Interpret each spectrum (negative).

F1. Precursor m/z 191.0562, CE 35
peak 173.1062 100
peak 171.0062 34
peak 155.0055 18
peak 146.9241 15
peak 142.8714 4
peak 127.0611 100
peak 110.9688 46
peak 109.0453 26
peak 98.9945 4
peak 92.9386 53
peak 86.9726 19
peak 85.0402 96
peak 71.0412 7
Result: Best ion formula, uncertain: C7H11O6-. This scan alone may not settle the call. Some main peaks are unassigned, so the spectrum may be mixed. The spectrum may be mixed. It comes off at 73.0 min.

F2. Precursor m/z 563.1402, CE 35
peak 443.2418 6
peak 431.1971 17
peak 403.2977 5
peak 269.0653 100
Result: Best ion formula, uncertain: C26H27O14-. This scan alone may not settle the call. It comes off at 73.0 min.

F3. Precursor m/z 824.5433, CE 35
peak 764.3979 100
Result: Best ion formula, uncertain: C45H79NO10P-. Some main peaks are unassigned, so the spectrum may be mixed. It comes off at 73.0 min.

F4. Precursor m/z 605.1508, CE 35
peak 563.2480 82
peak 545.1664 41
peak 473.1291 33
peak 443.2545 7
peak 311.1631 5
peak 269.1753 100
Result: Best ion formula, uncertain: C28H29O15-. It comes off at 73.2 min.

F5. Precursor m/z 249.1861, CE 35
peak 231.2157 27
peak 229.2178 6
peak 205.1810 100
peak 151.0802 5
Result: Best ion formula, uncertain: C16H25O2-. This scan alone may not settle the call. Some main peaks are unassigned, so the spectrum may be mixed. It comes off at 73.3 min.

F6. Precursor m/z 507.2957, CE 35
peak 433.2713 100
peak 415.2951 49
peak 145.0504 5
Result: Best ion formula, uncertain: C28H43O8-. This scan alone may not settle the call. Some main peaks are unassigned, so the spectrum may be mixed. It comes off at 73.3 min.

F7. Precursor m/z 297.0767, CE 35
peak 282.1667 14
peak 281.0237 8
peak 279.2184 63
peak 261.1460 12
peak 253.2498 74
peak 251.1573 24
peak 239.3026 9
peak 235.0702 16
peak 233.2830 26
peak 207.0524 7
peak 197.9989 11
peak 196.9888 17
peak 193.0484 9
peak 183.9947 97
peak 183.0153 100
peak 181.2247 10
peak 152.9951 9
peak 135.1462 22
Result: Best ion formula, uncertain: C17H13O5-. This scan alone may not settle the call. Some main peaks are unassigned, so the spectrum may be mixed. It comes off at 73.6 min.

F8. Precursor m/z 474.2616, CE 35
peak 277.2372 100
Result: Best ion formula, uncertain: C23H41NO7P-. This scan alone may not settle the call. It comes off at 73.8 min.

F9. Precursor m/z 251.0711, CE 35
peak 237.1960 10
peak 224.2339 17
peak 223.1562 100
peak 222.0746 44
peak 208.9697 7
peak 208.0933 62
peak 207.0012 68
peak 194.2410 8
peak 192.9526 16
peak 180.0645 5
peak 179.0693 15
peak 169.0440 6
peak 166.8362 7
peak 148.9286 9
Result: Best ion formula, uncertain: C16H11O3-. This scan alone may not settle the call. It comes off at 73.8 min.

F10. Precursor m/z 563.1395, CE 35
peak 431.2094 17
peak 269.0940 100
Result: Best ion formula, uncertain: C26H27O14-. This scan alone may not settle the call. Some main peaks are unassigned, so the spectrum may be mixed. The spectrum may be mixed. It comes off at 73.9 min.

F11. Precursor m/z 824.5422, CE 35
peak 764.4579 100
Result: Best ion formula, uncertain: C45H79NO10P-. This scan alone may not settle the call. It comes off at 73.9 min.

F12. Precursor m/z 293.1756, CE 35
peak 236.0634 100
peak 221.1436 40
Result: Best ion formula, uncertain: C17H25O4-. Some main peaks are unassigned, so the spectrum may be mixed. It comes off at 74.0 min.

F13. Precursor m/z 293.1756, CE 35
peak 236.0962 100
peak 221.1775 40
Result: Best ion formula, uncertain: C17H25O4-. Some main peaks are unassigned, so the spectrum may be mixed. It comes off at 74.0 min.

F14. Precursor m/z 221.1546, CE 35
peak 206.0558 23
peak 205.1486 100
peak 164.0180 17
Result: The ion is C14H21O2-. This scan alone may not settle the call. Some main peaks are unassigned, so the spectrum may be mixed. It comes off at 74.1 min.

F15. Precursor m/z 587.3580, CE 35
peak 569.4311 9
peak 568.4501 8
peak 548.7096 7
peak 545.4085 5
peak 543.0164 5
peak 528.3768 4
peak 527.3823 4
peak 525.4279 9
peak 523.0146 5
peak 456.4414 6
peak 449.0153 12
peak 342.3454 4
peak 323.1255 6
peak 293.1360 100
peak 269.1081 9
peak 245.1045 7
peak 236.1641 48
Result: Best ion formula, uncertain: C34H51O8-. This scan alone may not settle the call. It comes off at 74.2 min.

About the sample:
Listed for the study as a whole: Petroselinum crispum, blank sample
Mass spectrometer: LTQ-FT (Thermo Fisher Scientific)
This injection: cultivar: Paramount; organism: Petroselinum crispum; treatment: greenhouse grown; tissue: shoot
Project: LC-MS analysis of parsley
